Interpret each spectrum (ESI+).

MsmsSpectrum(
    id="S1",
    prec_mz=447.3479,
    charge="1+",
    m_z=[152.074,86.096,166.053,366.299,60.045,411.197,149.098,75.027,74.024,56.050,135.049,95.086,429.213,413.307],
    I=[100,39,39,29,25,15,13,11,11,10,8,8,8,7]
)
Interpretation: By mass alone: 95.086 C7H11+, 86.096 C5H12N+, 74.024 C2H4NO2+, 60.045 C2H6NO+, 56.050 C3H6N+. Commonly read as 86.096 (leucine or isoleucine immonium), though other structures fit. Retention time: 5.0 min.

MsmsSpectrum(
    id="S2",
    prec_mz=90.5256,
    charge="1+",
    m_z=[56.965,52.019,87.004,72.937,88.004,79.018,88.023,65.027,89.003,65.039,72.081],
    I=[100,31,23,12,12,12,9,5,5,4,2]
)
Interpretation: No annotation. Retention time: 5.0 min.

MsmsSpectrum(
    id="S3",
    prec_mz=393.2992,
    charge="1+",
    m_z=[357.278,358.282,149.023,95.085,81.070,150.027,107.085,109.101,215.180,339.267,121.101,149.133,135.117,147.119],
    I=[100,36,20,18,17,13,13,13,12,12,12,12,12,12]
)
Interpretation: Ion C24H41O4+, likely [M+H]+ of C24H40O4; structure open. Confidence 0.92. Retention time: 5.0 min.
Ranked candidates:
Hyodeoxycholic acid, CC(CCC(=O)O)C1CCC2C3CC(O)C4CC(O)CCC4(C)C3CCC12C as [M+H]+: 0.07
1beta,3alpha-Dihydroxy-5beta-cholan-24-oic Acid, CC(CCC(=O)O)C1CCC2C3CCC4CC(O)CC(O)C4(C)C3CCC12C as [M+H]+: 0.06
Deoxycholic acid, CC(CCC(=O)O)C1CCC2C3CCC4CC(O)CCC4(C)C3CC(O)C12C as [M+H]+: 0.06
CC(CCC(=O)O)C1CCC(C)C2C(O)CC3CC(O)CCC3(C)C2CC(O)C1 as [M+H-H2O]+: 0.06
CC(CCC(=O)O)C1CCC2C3CCC4CC(O)CCC4(C)C3C(O)CC12C as [M+H]+: 0.05
not listed: 0.70
Peaks:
m/z 81.070 C6H9+
m/z 95.085 C7H11+
m/z 107.085 C8H11+
m/z 109.101 C8H13+
m/z 121.101 C9H13+
m/z 135.117 C10H15+
m/z 149.023 C8H5O3+
m/z 149.133 C11H17+
m/z 215.180 C16H23+
m/z 339.267 C24H35O+ (3 H2O lost)
m/z 357.278 C24H37O2+ (2 H2O lost)

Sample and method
Species: Mus musculus
Instrument: Q-Exactive
Preparation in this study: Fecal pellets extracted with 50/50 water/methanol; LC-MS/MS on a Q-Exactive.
Time: collection 5
Treatment: intermittent hypoxia (IHH)
Dose: 8 weeks
Extract: 50/50 water/methanol
Setting: In chamber
Material: feces
Latitude and longitude as deposited: 32.84 N, 117.26 W
Cage: 1
Medium: high-fat diet
Genotype: LDLR knockout
Project: Mouse Fecal Metabolites
